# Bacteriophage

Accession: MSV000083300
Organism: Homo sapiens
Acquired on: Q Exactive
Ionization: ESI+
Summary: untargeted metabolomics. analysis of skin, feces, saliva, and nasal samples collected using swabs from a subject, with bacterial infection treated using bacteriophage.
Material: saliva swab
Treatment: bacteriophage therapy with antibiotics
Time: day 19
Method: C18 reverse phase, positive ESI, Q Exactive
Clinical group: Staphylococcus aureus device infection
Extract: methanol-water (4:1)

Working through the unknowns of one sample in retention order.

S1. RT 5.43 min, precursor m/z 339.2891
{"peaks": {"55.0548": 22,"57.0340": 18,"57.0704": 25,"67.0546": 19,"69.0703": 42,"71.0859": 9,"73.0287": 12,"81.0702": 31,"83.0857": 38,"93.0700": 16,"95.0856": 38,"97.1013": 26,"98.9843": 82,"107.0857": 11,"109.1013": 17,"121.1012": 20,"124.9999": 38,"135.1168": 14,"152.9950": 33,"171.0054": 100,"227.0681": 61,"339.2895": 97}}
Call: Composition C21H39O3+; not identified further. (p = 1.00).
Fragment ions: m/z 55.0548 C4H7+; m/z 57.0340 C3H5O+; m/z 57.0704 C4H9+; m/z 67.0546 C5H7+; m/z 69.0703 C5H9+; m/z 71.0859 C5H11+; m/z 73.0287 C3H5O2+; m/z 81.0702 C6H9+; m/z 83.0857 C6H11+; m/z 93.0700 C7H9+; m/z 95.0856 C7H11+; m/z 97.1013 C7H13+; m/z 107.0857 C8H11+; m/z 109.1013 C8H13+; m/z 121.1012 C9H13+; m/z 135.1168 C10H15+; m/z 339.2895 precursor

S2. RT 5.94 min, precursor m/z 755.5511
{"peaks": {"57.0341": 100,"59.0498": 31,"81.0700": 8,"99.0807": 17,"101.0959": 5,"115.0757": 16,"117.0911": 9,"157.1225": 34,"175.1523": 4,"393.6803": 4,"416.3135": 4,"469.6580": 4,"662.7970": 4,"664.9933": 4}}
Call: Ion formula probably C39H79O13+. This ion alone may not settle the call. (p = 0.73).
Fragment ions: m/z 57.0341 C3H5O+; m/z 59.0498 C3H7O+; m/z 81.0700 C6H9+; m/z 99.0807 C6H11O+; m/z 101.0959 C6H13O+; m/z 115.0757 C6H11O2+; m/z 117.0911 C6H13O2+; m/z 157.1225 C9H17O2+

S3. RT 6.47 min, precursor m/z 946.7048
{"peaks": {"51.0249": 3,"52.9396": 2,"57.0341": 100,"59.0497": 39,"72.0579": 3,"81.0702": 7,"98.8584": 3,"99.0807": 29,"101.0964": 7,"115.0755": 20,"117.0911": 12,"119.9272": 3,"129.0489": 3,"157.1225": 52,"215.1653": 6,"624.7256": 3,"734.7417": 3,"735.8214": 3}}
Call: Fragments with one fitting formula: 157.1225 C9H17O2+, 117.0911 C6H13O2+, 115.0755 C6H11O2+, 101.0964 C6H13O+, 99.0807 C6H11O+, 81.0702 C6H9+, 59.0497 C3H7O+, 57.0341 C3H5O+. Formula: undetermined. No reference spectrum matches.

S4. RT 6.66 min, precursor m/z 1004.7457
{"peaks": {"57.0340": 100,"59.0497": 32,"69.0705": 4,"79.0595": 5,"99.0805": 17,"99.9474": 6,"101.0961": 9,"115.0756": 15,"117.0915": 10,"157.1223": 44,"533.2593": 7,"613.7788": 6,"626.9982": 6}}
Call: Fragments with one fitting formula: 157.1223 C9H17O2+, 117.0915 C6H13O2+, 115.0756 C6H11O2+, 101.0961 C6H13O+, 99.0805 C6H11O+, 59.0497 C3H7O+, 57.0340 C3H5O+. Formula: undetermined. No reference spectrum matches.

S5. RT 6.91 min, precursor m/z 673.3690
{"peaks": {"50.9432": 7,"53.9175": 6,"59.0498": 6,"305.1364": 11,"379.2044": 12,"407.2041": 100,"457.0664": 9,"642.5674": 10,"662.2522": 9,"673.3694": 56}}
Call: Tentative formulas, best first: C39H54NaO8+ 0.09. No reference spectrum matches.

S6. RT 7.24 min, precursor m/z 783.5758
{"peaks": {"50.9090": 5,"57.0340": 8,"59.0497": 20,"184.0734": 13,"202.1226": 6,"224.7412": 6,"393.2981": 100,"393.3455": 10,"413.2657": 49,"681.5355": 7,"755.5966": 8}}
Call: C46H80NaO8+; most likely C46H80O8 as [M+Na]+. No structure assigned. (p = 0.80).
Fragment ions: m/z 57.0340 C3H5O+; m/z 59.0497 C3H7O+; m/z 184.0734 C9H12O4+•; m/z 393.2981 C22H42NaO4+; m/z 413.2657 C24H38NaO4+

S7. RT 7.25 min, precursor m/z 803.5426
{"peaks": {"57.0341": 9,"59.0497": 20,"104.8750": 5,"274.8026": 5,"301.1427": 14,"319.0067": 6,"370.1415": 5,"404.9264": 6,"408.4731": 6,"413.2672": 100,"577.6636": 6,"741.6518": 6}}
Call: Ion formula probably C48H76NaO8+. (p = 0.74).
Fragment ions: m/z 57.0341 C3H5O+; m/z 59.0497 C3H7O+; m/z 301.1427 C18H21O4+; m/z 413.2672 C24H38NaO4+

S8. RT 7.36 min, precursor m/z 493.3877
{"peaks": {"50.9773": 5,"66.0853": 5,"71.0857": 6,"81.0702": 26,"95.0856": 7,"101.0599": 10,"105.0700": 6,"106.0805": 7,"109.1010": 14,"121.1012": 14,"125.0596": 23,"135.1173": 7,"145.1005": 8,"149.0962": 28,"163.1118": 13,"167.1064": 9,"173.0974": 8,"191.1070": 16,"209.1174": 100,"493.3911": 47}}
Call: Fragments with one fitting formula: 163.1118 C11H15O+, 149.0962 C10H13O+, 135.1173 C10H15+, 125.0596 C7H9O2+, 121.1012 C9H13+, 109.1010 C8H13+, 105.0700 C8H9+, 101.0599 C5H9O2+, 95.0856 C7H11+, 81.0702 C6H9+, 71.0857 C5H11+. Tentative formulas, best first: C30H53O5+ 0.48. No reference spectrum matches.

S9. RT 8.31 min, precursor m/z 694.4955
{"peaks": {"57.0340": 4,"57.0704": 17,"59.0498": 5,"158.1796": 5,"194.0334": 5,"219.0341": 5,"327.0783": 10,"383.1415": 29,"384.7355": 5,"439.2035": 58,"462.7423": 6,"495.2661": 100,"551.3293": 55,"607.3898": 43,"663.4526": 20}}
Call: Mass differences fit CH5N to 663.4526. Fragments with one fitting formula: 57.0704 C4H9+. Formula: undetermined. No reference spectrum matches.

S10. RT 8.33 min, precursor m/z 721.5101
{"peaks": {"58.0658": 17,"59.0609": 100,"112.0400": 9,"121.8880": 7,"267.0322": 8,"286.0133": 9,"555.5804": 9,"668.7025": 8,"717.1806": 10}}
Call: Fragments with one fitting formula: 59.0609 C2H7N2+, 58.0658 C3H8N+. Formula: undetermined. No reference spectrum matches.
